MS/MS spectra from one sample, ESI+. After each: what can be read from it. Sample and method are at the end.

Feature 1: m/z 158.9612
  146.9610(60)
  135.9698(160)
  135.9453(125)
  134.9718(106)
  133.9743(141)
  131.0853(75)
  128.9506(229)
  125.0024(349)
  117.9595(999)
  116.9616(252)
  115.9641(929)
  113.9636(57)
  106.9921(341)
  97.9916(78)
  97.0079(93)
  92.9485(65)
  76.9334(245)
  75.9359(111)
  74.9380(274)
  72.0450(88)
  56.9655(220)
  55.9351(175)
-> Reads as inorganic or metal-containing ion. Eluted at 40.5 min.

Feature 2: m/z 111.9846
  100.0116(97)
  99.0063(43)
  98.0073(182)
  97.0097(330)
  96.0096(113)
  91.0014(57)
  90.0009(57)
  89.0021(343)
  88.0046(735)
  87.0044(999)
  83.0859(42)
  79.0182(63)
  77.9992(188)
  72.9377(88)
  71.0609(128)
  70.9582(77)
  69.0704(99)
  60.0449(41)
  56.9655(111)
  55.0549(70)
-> No confident match or formula. Eluted at 40.5 min.

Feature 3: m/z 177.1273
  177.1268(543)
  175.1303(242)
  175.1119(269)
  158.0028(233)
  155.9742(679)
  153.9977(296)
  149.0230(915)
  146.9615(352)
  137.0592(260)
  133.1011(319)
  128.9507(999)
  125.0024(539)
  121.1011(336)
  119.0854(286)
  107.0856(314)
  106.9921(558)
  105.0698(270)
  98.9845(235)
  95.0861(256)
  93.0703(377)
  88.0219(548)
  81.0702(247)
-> Ion formula C12H17O+; adduct and structure open. Much of the strong signal is not assigned to this ion. Eluted at 40.5 min.

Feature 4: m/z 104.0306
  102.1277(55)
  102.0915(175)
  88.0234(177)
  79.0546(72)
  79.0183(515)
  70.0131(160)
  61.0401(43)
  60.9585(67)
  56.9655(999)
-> Unknown. Eluted at 40.5 min.

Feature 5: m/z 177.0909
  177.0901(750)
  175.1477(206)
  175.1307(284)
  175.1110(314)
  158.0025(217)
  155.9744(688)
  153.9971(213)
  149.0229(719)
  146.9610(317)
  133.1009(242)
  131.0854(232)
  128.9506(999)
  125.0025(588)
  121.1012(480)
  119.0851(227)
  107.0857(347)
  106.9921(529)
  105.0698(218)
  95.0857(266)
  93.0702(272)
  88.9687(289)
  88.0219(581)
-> Tentative composition C11H13O2+. Much of the strong signal is not assigned to this ion. Eluted at 40.5 min.

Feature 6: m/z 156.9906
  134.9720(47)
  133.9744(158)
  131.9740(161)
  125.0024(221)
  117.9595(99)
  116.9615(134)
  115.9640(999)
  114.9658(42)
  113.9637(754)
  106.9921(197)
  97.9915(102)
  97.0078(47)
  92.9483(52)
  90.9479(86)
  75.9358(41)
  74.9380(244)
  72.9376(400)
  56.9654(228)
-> Reads as inorganic or metal-containing ion. Eluted at 40.5 min.

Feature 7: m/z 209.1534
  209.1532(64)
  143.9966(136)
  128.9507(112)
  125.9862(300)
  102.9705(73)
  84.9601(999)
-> Tentative composition C13H21O2+. This spectrum alone may not be enough to confirm it. Much of the strong signal is not assigned to this ion. Eluted at 40.5 min.

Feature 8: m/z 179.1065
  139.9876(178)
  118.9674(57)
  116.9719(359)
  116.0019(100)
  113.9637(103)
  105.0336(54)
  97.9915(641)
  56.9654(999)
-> Likely formula C11H14O2 ([M+H]+, ion C11H15O2+). Much of the strong signal is not assigned to this ion. Eluted at 40.5 min.

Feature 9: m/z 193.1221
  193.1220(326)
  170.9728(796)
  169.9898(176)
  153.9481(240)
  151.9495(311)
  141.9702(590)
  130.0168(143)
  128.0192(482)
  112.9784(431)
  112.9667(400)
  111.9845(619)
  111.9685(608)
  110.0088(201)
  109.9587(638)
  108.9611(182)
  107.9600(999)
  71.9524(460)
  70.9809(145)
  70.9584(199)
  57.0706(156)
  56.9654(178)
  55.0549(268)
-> Tentative composition C12H17O2+. Much of the strong signal is not assigned to this ion. Eluted at 40.5 min.

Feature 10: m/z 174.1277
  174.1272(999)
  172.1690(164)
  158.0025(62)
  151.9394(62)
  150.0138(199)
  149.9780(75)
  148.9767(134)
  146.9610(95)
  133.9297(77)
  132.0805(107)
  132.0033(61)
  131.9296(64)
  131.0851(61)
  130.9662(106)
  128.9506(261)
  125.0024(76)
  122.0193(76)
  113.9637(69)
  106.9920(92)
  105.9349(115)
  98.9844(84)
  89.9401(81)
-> Tentative composition C12H16N+. This spectrum alone may not be enough to confirm it. Eluted at 40.6 min.

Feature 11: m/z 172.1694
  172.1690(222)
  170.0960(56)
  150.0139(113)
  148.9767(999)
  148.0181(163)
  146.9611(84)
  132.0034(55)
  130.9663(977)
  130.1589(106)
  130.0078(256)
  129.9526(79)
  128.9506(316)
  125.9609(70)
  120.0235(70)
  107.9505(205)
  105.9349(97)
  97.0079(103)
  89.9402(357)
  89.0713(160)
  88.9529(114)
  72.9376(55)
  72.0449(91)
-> Tentative composition C10H22NO+. Much of the strong signal is not assigned to this ion. Eluted at 40.6 min.

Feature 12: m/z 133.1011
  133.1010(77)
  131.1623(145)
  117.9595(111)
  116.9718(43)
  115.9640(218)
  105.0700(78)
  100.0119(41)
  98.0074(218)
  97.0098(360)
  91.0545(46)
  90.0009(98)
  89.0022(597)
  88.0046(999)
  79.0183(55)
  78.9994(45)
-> Tentative composition C10H13+. This spectrum alone may not be enough to confirm it. Much of the strong signal is not assigned to this ion. Eluted at 40.6 min.

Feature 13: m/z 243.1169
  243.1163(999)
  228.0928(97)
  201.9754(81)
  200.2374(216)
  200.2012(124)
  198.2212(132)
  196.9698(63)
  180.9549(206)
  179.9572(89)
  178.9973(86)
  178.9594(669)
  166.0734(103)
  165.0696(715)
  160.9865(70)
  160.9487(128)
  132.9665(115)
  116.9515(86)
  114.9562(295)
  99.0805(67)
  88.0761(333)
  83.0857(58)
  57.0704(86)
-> Tentative composition C19H15+. This spectrum alone may not be enough to confirm it. Much of the strong signal is not assigned to this ion. Eluted at 40.6 min.

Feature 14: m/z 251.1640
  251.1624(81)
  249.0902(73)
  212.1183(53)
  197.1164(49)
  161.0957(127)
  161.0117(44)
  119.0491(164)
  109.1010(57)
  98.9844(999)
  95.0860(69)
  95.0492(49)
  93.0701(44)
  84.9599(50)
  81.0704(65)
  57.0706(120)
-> Likely formula C15H22O3 ([M+H]+, ion C15H23O3+). Much of the strong signal is not assigned to this ion. Eluted at 40.6 min.

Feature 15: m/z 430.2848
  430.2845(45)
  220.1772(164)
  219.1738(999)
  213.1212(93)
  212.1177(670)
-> Tentative composition C28H36N3O+. Eluted at 40.6 min.
Candidates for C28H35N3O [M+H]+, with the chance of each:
13% CC(C)(C)c1cc(CNC(=Nc2ccccc2)Nc2ccccc2)cc(C(C)(C)C)c1O (in silico)
87% other
Fragment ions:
212.1177 C13H14N3+
219.1738 C15H23O+
430.2845 C28H36N3O+ (precursor)

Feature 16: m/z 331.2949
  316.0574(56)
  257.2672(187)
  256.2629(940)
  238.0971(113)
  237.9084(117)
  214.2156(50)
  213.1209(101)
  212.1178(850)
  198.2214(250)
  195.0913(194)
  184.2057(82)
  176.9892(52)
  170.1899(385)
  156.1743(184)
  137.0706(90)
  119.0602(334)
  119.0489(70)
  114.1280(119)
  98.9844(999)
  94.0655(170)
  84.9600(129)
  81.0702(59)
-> Precursor loses C2H5NO2 to 256.2629. Fragments with one fitting formula: 156.1743 C10H22N+, 119.0602 C7H7N2+, 119.0489 C8H7O+, 114.1280 C7H16N+, 94.0655 C6H8N+, 81.0702 C6H9+. Eluted at 40.6 min.

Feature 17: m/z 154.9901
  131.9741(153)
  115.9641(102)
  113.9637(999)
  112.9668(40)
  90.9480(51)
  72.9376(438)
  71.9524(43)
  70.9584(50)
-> Reads as inorganic or metal-containing ion. Eluted at 40.6 min.

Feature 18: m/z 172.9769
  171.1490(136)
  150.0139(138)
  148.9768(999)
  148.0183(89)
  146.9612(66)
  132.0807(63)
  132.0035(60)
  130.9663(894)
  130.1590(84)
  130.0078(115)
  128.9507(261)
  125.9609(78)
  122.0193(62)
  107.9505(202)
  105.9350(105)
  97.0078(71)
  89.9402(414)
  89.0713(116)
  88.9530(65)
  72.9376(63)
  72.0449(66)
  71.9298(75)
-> Reads as inorganic or metal-containing ion. Eluted at 40.6 min.

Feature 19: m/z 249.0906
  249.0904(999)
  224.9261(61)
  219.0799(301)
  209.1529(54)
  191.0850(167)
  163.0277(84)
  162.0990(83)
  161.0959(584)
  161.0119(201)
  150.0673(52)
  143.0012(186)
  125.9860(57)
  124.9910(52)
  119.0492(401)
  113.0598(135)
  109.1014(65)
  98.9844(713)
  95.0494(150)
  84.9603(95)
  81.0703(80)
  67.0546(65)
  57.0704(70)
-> Tentative composition C17H13O2+. This spectrum alone may not be enough to confirm it. Eluted at 40.6 min.

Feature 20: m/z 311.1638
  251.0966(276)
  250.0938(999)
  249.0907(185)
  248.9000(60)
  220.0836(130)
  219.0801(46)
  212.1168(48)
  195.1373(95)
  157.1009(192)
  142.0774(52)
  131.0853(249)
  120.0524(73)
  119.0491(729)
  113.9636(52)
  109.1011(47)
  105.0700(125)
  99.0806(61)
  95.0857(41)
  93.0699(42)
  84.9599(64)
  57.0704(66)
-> Tentative composition C20H23O3+. Eluted at 40.6 min.
Fragment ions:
57.0704 C4H9+
93.0699 C7H9+
95.0857 C7H11+
99.0806 C6H11O+
105.0700 C8H9+
109.1011 C8H13+
119.0491 C8H7O+
131.0853 C10H11+
157.1009 C12H13+
195.1373 C12H19O2+
249.0907 C17H13O2+ loss of C3H10O

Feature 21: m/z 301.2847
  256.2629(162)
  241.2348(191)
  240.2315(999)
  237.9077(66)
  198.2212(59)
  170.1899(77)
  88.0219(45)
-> Likely formula C17H36N2O2 ([M+H]+, ion C17H37N2O2+). Eluted at 40.7 min.
Fragment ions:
170.1899 C11H24N+
198.2212 C13H28N+
240.2315 C15H30NO+ loss of C2H7NO
256.2629 C16H34NO+ loss of CH3NO

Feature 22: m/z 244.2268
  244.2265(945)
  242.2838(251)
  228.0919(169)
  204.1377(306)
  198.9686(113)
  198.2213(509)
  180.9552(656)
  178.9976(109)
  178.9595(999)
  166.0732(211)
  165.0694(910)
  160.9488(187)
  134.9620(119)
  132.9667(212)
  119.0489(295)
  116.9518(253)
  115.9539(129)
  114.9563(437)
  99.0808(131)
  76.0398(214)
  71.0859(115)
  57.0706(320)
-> Likely formula C14H29NO2 ([M+H]+, ion C14H30NO2+). Much of the strong signal is not assigned to this ion. Eluted at 40.7 min.

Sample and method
Sample origin: Nelumbo nucifera
Mass spectrometer: Q Exactive
Study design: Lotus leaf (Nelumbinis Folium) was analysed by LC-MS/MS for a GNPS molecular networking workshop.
Sample metadata: method: Q Exactive; material: leaf
Dataset: Workshop molecular network
